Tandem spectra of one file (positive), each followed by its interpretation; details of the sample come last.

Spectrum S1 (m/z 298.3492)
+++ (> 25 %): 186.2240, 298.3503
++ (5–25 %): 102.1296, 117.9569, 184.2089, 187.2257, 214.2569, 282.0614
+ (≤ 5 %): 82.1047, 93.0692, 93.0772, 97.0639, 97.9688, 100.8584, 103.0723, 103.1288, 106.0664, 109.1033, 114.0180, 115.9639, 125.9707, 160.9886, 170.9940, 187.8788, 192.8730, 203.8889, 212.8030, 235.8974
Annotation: Ion formula probably C20H44N+. A better scan would help confirm this. It comes off at 8.5 min.
Annotated peaks: m/z 298.3503 C20H44N+ (precursor); m/z 186.2240 C12H28N+; m/z 102.1296 C6H16N+

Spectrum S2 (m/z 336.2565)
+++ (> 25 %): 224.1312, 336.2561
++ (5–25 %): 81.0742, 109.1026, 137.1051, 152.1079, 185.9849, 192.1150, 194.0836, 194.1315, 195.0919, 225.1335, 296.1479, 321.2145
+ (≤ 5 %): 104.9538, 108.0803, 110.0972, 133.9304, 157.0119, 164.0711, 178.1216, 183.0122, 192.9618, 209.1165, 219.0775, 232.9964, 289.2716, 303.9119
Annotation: Ion formula probably C20H34NO3+. Some main peaks are unassigned, so the spectrum may be mixed. It comes off at 8.1 min.

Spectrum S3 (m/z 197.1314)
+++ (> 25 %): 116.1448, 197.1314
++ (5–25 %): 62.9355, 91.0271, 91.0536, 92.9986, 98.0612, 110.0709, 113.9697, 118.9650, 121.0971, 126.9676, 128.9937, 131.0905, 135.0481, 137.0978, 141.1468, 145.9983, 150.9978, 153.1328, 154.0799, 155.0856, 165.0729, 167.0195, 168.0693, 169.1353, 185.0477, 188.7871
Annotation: Losses from the precursor: CO to 169.1353, C3H6 to 155.0856. By mass alone: 137.0978 C9H13O+, 116.1448 C7H18N+. Formula: undetermined. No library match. It comes off at 7.3 min.

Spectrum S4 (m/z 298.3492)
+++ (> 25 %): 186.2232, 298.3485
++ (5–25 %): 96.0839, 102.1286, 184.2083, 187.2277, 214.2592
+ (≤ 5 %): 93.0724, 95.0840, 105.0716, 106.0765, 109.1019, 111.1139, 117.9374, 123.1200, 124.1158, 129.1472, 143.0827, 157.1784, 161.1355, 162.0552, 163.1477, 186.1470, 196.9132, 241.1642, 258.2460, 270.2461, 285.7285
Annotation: Ion formula probably C20H44N+. A better scan would help confirm this. It comes off at 7.9 min.
Annotated peaks: m/z 298.3485 C20H44N+ (precursor); m/z 186.2232 C12H28N+; m/z 184.2083 C12H26N+; m/z 102.1286 C6H16N+

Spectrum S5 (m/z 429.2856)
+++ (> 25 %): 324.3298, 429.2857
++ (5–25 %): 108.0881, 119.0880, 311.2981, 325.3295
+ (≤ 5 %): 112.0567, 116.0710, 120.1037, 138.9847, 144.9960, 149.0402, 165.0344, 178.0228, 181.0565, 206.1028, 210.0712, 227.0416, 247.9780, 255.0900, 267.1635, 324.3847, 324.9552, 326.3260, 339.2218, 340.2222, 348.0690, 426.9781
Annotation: By mass alone: 120.1037 C5H14NO2+, 116.0710 C5H10NO2+. Formula: undetermined. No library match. It comes off at 7.3 min.

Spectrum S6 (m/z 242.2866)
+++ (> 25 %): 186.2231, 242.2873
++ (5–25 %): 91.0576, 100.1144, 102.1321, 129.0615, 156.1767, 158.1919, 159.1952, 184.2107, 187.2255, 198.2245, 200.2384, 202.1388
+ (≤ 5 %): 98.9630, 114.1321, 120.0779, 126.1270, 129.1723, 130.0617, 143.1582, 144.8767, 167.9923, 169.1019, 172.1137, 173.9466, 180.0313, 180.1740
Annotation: Ion formula probably C16H36N+. It comes off at 8.0 min.

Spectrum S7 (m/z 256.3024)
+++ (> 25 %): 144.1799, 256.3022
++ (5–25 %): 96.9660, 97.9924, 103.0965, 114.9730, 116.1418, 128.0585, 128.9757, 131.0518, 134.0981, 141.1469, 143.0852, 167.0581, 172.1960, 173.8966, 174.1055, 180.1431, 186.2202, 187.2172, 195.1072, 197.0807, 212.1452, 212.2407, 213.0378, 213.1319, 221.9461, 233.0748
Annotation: Ion formula probably C17H38N+. A better scan would help confirm this. It comes off at 7.7 min.

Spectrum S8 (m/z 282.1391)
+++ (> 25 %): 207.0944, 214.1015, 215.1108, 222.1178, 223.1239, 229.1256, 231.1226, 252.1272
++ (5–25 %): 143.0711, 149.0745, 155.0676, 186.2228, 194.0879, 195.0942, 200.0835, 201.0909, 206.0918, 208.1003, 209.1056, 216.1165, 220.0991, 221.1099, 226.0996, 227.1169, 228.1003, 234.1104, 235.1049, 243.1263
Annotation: Losses from the precursor: CH2O to 252.1272, C2H4O2 to 222.1178. Formula: undetermined. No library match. It comes off at 8.1 min.

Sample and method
Source given for the study: environmental samples
Instrument: maXis
Preparation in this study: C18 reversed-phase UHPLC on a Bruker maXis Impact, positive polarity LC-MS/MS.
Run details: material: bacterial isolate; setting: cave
Project: Cave Bacteria Metabolic Profiling
